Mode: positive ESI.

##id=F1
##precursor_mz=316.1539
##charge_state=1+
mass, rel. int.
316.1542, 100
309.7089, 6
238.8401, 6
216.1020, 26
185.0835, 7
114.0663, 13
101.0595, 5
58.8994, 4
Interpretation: Tentative composition C18H22NO4+. (p = 0.72). Elutes at 1.3 min.
Assigned peaks: m/z 316.1542 C18H22NO4+ precursor; m/z 216.1020 C13H14NO2+; m/z 185.0835 C12H11NO+•; m/z 101.0595 C5H9O2+

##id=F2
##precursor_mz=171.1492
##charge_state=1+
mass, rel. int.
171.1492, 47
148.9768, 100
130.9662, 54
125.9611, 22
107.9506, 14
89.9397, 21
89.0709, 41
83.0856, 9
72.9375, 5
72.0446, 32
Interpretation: Tentative composition C9H19N2O+. Some main peaks are unassigned, so the spectrum may be mixed. Elutes at 1.6 min.

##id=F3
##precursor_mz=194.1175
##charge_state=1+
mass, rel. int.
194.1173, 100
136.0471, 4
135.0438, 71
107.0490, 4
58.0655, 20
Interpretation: [M]+ of C11H16NO2; best candidate, uncertain: (4-carboxyphenyl)methyl-trimethylazanium, C[N+](C)(C)Cc1ccc(C(=O)O)cc1. (p = 0.58). Elutes at 1.2 min.
Chance of each structure for C11H16NO2 [M]+: (4-carboxyphenyl)methyl-trimethylazanium, C[N+](C)(C)Cc1ccc(C(=O)O)cc1, p=58%; (3-carboxyphenyl)methyl-trimethylazanium, C[N+](C)(C)Cc1cccc(C(=O)O)c1, p=6%; not listed, p=36%
Assigned peaks: m/z 194.1173 C11H16NO2+ precursor; m/z 135.0438 C8H7O2+; m/z 107.0490 C7H7O+; m/z 58.0655 C3H8N+

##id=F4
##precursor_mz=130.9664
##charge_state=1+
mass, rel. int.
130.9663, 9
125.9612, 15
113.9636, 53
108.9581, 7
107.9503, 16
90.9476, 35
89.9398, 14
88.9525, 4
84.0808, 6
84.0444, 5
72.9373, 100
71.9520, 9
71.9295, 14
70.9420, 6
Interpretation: Likely inorganic or metal-containing ion. (p = 0.80). Elutes at 1.3 min.

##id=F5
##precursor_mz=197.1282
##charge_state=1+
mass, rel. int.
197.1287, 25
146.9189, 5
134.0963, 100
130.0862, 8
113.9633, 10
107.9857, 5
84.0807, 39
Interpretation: Likely alpha-Amino-1H-pyrrole-1-hexanoic acid, NC(CCCCn1cccc1)C(=O)O (C10H16N2O2, [M+H]+). Likely class: Carboxylic acids and derivatives. (p = 0.71). Elutes at 1.4 min.
Chance of each structure for C10H16N2O2 [M+H]+: alpha-Amino-1H-pyrrole-1-hexanoic acid, NC(CCCCn1cccc1)C(=O)O, p=71%; not listed, p=29%
Assigned peaks: m/z 197.1287 C10H17N2O2+ precursor; m/z 134.0963 C9H12N+; m/z 130.0862 C6H12NO2+ (piece *CCCCC(N)C(=O)O); m/z 84.0807 C5H10N+

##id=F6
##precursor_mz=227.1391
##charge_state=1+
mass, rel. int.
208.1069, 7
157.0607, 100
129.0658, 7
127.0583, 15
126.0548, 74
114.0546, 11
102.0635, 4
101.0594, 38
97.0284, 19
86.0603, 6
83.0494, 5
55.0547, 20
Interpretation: Tentative composition C11H19N2O3+. (p = 0.52). Elutes at 1.1 min.
Chance of each structure for C11H18N2O3 [M+H]+: pentobarbital, CCCC(C)C1(CC)C(=O)NC(=O)NC1=O, p=39%; not listed, p=61%
Assigned peaks: m/z 157.0607 C6H9N2O3+; m/z 129.0658 C5H9N2O2+; m/z 126.0548 C6H8NO2+; m/z 114.0546 C5H8NO2+; m/z 101.0594 C5H9O2+; m/z 97.0284 C5H5O2+; m/z 86.0603 C4H8NO+; m/z 83.0494 C5H7O+; m/z 55.0547 C4H7+

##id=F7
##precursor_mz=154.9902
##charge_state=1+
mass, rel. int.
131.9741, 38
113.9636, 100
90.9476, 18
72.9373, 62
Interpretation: Likely inorganic or metal-containing ion. (p = 0.80). Elutes at 1.1 min.

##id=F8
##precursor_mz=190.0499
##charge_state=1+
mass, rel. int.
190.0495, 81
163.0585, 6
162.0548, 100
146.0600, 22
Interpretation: [M+H]+ of C10H7NO3; best candidate, uncertain: Kynurenic acid, O=C(O)c1cc(=O)c2ccccc2[nH]1. (p = 0.58). Elutes at 1.3 min.
Chance of each structure for C10H7NO3 [M+H]+: Kynurenic acid, O=C(O)c1cc(=O)c2ccccc2[nH]1, p=58%; not listed, p=42%
Assigned peaks: m/z 190.0495 C10H8NO3+ precursor; m/z 162.0548 C9H8NO2+; m/z 146.0600 C9H8NO+

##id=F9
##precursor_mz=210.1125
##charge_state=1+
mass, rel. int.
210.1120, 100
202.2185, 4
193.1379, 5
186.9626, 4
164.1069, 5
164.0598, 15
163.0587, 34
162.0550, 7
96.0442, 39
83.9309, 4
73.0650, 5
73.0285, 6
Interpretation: The ion is C11H16NO3+. A better scan would help confirm this. Elutes at 1.5 min.

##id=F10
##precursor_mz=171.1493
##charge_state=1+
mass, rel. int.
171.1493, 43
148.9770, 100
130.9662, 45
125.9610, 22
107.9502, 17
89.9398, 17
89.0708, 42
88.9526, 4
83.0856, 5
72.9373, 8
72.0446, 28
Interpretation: Tentative composition C9H19N2O+. Some main peaks are unassigned, so the spectrum may be mixed. Elutes at 1.3 min.

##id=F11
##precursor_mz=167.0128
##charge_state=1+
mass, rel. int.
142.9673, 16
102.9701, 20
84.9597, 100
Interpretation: Likely calcium adduct ion: CaC5H7N2O2+. (p = 0.86). Elutes at 1.4 min.

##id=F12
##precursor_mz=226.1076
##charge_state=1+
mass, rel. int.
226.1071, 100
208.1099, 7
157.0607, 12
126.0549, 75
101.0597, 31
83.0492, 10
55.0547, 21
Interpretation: Tentative composition C11H16NO4+. (p = 0.63). Elutes at 1.1 min.
Chance of each structure for C11H15NO4 [M+H]+: 5-(3-hydroxy-2-methyl-4-oxo-1-pyridinyl)pentanoic acid, Cc1c(O)c(=O)ccn1CCCCC(=O)O, p=35%; not listed, p=65%
Assigned peaks: m/z 226.1071 C11H16NO4+ precursor; m/z 126.0549 C6H8NO2+; m/z 101.0597 C5H9O2+; m/z 83.0492 C5H7O+; m/z 55.0547 C4H7+

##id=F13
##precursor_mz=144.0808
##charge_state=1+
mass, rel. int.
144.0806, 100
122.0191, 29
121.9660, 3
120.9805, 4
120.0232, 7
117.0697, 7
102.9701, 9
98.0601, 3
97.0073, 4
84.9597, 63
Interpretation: Tentative composition C10H10N+. The call may need more than this one scan. Elutes at 1.2 min.

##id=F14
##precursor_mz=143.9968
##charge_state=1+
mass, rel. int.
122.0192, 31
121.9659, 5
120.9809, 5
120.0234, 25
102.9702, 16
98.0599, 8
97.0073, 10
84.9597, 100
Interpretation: Likely inorganic or metal-containing ion. A better scan would help confirm this. (p = 0.78). Elutes at 1.1 min.

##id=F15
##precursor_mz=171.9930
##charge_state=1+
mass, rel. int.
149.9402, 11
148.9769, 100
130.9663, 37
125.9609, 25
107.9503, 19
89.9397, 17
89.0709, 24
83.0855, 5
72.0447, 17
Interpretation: Likely inorganic or metal-containing ion. (p = 0.80). Elutes at 1.0 min.

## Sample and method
Species: Rattus norvegicus
Instrument: Q Exactive
Preparation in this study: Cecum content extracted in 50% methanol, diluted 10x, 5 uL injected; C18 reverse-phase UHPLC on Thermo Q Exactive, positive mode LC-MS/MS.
Sample metadata: extract: 50% MeOH; setting: site MI; material: cecum; method: C18 reverse phase, positive mode, Q Exactive
Title: CMI - SEED - Cecum Metabolomics
Repository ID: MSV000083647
